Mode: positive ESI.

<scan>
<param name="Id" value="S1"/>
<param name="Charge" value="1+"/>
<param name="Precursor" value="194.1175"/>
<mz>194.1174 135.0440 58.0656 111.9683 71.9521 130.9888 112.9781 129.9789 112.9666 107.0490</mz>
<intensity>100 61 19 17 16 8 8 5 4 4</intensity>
<assignment>"C11H16NO2+ precursor" "C8H7O2+ loss of C3H9N" "C3H8N+" "" "" "" "" "" "" "C7H7O+ loss of C4H9NO"</assignment>
</scan>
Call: C11H16NO2+; most likely C11H16NO2 as [M]+. No structure assigned. Estimated probability 0.81. Observed at 138 s.
Ranked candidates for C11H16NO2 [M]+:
(4-carboxyphenyl)methyl-trimethylazanium, C[N+](C)(C)Cc1ccc(C(=O)O)cc1 (48%)
(3-carboxyphenyl)methyl-trimethylazanium, C[N+](C)(C)Cc1cccc(C(=O)O)c1 (3%)
something else (49%)

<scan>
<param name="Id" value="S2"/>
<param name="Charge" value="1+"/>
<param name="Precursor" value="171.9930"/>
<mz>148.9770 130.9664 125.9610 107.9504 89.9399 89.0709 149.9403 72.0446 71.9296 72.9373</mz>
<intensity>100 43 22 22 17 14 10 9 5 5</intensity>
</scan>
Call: Reads as inorganic or metal-containing ion. Estimated probability 0.80. Observed at 139 s.

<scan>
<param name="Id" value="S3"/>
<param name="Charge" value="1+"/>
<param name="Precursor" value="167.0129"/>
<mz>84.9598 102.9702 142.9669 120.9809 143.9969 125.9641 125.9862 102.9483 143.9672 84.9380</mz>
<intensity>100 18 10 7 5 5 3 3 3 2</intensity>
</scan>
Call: Reads as inorganic or metal-containing ion. Estimated probability 0.80. Observed at 143 s.

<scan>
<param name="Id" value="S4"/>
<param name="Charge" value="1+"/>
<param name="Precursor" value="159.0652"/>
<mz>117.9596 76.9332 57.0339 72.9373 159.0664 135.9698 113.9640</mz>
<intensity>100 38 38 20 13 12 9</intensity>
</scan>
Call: Best ion formula, uncertain: C7H11O4+. This scan alone may not settle the call. Observed at 147 s.

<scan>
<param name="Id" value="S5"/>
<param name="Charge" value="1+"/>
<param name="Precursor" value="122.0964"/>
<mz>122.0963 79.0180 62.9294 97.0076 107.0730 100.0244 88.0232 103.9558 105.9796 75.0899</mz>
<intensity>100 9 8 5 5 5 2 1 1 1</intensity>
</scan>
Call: Best ion formula, uncertain: C8H12N+. Observed at 150 s.

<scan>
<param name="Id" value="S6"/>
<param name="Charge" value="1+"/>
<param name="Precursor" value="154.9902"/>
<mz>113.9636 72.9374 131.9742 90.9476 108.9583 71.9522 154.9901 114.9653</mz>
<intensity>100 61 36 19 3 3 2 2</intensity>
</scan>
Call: Reads as inorganic or metal-containing ion. Estimated probability 0.80. Observed at 152 s.

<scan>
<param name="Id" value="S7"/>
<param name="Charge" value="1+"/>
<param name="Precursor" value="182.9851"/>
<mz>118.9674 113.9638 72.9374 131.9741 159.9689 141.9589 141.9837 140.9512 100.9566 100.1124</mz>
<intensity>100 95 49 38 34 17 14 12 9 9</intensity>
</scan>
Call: Reads as inorganic or metal-containing ion. Estimated probability 0.80. Observed at 156 s.

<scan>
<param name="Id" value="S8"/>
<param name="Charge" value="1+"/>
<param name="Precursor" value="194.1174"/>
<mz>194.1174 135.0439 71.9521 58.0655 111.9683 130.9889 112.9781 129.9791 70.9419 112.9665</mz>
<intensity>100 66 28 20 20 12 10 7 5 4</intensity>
<assignment>"C11H16NO2+ precursor" "C8H7O2+ loss of C3H9N" "" "C3H8N+" "" "" "" "" "" ""</assignment>
</scan>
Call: C11H16NO2+; most likely C11H16NO2 as [M]+. No structure assigned. Estimated probability 0.81. Observed at 158 s.
Ranked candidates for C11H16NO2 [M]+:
(4-carboxyphenyl)methyl-trimethylazanium, C[N+](C)(C)Cc1ccc(C(=O)O)cc1 (48%)
(3-carboxyphenyl)methyl-trimethylazanium, C[N+](C)(C)Cc1cccc(C(=O)O)c1 (3%)
something else (49%)

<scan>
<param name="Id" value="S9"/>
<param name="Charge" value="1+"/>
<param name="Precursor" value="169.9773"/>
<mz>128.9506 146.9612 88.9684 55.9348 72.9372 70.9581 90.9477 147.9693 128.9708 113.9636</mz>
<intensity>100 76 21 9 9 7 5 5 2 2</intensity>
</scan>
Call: Reads as inorganic or metal-containing ion. Estimated probability 0.80. Observed at 162 s.

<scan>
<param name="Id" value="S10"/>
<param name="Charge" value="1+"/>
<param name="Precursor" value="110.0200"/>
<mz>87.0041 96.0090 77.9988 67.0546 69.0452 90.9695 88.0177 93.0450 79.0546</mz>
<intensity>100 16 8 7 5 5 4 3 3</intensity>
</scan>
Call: Reads as magnesium adduct ion (MgC2H4N3O+). This scan alone may not settle the call. Estimated probability 0.90. Observed at 167 s.

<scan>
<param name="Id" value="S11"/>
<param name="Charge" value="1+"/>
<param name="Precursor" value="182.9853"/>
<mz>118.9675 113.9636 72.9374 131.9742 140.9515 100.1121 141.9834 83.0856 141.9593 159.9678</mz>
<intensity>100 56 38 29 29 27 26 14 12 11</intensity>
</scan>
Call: Reads as inorganic or metal-containing ion. Estimated probability 0.80. Observed at 176 s.

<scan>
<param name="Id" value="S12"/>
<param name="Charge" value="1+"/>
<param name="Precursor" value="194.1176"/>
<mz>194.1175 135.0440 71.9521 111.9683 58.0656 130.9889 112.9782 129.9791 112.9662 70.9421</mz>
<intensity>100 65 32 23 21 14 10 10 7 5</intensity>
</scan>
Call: C11H16NO2+; most likely C11H16NO2 as [M]+. No structure assigned. Observed at 179 s.

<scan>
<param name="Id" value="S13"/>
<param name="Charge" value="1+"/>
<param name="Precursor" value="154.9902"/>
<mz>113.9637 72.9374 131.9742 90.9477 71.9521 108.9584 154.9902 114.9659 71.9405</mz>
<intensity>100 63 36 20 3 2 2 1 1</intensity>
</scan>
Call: Reads as inorganic or metal-containing ion. Estimated probability 0.80. Observed at 185 s.

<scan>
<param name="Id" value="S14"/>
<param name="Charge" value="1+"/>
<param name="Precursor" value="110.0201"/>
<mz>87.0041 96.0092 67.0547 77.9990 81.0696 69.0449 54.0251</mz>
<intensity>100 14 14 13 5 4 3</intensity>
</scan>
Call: Reads as magnesium adduct ion (MgC2H4N3O+). This scan alone may not settle the call. Estimated probability 0.90. Observed at 188 s.

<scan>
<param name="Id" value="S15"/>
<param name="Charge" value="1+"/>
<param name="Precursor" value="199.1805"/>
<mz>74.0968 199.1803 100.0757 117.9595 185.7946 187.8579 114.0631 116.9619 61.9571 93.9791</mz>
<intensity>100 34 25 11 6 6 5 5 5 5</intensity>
<assignment>"C4H12N+" "C11H23N2O+ precursor" "C5H10NO+ loss of C6H13N" "" "" "" "" "" "" ""</assignment>
</scan>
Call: C11H23N2O+; most likely C11H22N2O as [M+H]+. No structure assigned. This scan alone may not settle the call. Estimated probability 0.87. Observed at 188 s.
Ranked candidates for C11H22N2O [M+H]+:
3-cyclohexyl-1,1-diethylurea, CCN(CC)C(=O)NC1CCCCC1 (28%)
something else (72%)

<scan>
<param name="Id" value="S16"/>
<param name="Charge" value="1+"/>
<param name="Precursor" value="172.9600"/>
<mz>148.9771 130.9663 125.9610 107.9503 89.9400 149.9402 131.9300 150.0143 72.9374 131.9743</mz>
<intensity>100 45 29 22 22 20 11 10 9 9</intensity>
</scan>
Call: Reads as inorganic or metal-containing ion. Estimated probability 0.80. Observed at 188 s.

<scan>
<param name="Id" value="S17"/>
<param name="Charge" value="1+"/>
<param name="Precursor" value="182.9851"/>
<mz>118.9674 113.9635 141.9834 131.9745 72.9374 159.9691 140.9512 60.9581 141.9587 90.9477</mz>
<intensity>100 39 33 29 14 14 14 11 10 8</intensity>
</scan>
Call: Reads as inorganic or metal-containing ion. Estimated probability 0.80. Observed at 207 s.

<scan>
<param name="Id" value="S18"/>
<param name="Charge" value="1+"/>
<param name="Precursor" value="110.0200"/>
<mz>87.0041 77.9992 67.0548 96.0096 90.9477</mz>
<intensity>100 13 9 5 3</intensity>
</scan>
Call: Reads as magnesium adduct ion (MgC2H4N3O+). This scan alone may not settle the call. Estimated probability 0.90. Observed at 208 s.

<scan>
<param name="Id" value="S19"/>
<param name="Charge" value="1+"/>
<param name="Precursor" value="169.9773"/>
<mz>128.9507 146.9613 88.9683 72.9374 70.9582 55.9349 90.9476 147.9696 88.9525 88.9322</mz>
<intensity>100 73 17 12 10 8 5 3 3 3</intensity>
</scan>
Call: Reads as inorganic or metal-containing ion. Estimated probability 0.80. Observed at 209 s.

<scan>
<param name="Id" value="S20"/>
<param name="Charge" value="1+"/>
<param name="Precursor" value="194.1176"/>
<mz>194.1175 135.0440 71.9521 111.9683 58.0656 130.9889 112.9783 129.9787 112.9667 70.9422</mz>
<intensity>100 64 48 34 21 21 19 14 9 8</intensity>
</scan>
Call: C11H16NO2+; most likely C11H16NO2 as [M]+. No structure assigned. Observed at 209 s.

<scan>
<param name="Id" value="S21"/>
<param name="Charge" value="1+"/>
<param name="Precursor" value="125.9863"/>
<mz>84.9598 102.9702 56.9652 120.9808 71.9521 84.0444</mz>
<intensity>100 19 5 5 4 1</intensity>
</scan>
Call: Reads as calcium adduct ion (CaC3H4NO2+). Estimated probability 0.65. Observed at 212 s.

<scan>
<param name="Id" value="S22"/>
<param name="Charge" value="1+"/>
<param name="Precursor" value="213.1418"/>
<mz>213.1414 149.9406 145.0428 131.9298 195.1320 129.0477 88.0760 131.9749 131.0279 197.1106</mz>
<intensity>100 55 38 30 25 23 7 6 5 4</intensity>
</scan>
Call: Reads as inorganic or metal-containing ion. This scan alone may not settle the call. Estimated probability 0.78. Observed at 216 s.

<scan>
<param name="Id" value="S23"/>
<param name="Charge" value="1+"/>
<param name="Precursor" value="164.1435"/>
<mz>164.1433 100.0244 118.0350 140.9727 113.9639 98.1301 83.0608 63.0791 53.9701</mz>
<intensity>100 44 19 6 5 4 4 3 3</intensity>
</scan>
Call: Best ion formula, uncertain: C11H18N+. This scan alone may not settle the call. Observed at 216 s.

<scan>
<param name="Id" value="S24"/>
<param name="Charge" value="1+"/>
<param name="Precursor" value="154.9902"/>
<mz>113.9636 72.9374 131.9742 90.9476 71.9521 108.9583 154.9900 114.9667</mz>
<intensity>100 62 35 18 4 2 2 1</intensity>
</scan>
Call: Reads as inorganic or metal-containing ion. Estimated probability 0.80. Observed at 218 s.

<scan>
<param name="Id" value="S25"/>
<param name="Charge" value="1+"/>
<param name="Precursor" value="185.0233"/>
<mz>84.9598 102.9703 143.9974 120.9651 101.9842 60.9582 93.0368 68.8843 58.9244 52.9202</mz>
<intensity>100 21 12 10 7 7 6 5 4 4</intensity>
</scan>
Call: Reads as inorganic or metal-containing ion. Estimated probability 0.80. Observed at 225 s.

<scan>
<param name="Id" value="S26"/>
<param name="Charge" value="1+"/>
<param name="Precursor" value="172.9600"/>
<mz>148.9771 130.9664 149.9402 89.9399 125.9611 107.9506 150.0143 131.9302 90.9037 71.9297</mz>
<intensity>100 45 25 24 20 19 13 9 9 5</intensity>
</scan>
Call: Reads as inorganic or metal-containing ion. Estimated probability 0.80. Observed at 230 s.

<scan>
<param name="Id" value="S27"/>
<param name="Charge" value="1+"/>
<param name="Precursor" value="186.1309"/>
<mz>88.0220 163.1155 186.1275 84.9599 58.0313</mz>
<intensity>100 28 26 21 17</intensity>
<assignment>"C3H6NS+ loss of C7H14" "" "" "" ""</assignment>
</scan>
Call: Best ion formula, uncertain: C10H20NS+. Estimated probability 0.57. Observed at 232 s.
Ranked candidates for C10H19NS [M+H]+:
3-heptylsulfanylpropanenitrile, CCCCCCCSCCC#N (16%)
something else (84%)

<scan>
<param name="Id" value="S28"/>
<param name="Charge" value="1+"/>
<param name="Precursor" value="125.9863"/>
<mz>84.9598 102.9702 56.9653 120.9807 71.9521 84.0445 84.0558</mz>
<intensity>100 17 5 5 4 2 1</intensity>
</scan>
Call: Reads as calcium adduct ion (CaC3H4NO2+). Estimated probability 0.65. Observed at 233 s.

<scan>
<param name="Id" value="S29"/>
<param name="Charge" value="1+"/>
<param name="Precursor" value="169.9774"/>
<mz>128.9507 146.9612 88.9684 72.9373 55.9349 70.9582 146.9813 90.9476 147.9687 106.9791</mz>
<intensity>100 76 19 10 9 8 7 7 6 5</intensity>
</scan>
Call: Reads as inorganic or metal-containing ion. Estimated probability 0.80. Observed at 234 s.

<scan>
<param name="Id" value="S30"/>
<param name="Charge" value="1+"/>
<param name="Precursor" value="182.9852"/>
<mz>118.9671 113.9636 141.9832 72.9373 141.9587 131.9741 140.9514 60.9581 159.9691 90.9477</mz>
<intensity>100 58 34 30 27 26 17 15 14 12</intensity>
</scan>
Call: Reads as inorganic or metal-containing ion. Estimated probability 0.80. Observed at 237 s.

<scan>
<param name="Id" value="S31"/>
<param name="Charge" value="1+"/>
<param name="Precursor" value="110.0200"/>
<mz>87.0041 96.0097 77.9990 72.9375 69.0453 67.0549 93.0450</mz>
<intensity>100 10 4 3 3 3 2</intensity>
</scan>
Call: Reads as magnesium adduct ion (MgC2H4N3O+). This scan alone may not settle the call. Estimated probability 0.90. Observed at 239 s.

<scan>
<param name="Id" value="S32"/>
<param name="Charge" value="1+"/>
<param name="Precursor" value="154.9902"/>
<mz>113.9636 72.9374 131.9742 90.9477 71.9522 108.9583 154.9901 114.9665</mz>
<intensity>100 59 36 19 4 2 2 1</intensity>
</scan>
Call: Reads as inorganic or metal-containing ion. Estimated probability 0.80. Observed at 241 s.

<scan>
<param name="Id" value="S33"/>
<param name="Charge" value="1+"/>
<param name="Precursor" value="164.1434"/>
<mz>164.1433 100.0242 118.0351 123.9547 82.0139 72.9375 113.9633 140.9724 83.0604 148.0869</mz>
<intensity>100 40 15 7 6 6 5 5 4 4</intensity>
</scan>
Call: Composition C11H18N+; not identified further. This scan alone may not settle the call. Observed at 255 s.

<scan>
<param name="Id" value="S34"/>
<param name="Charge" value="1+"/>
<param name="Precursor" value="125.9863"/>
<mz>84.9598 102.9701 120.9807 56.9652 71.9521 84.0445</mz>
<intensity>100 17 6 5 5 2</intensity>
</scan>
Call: Reads as calcium adduct ion (CaC3H4NO2+). Estimated probability 0.65. Observed at 258 s.

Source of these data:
Mass spectrometer: Q Exactive
Method: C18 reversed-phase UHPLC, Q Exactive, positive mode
Run type: blank
Data set: SEED - Rat Cecum
Tags: SEED, CMI, rat, cecum
Accession: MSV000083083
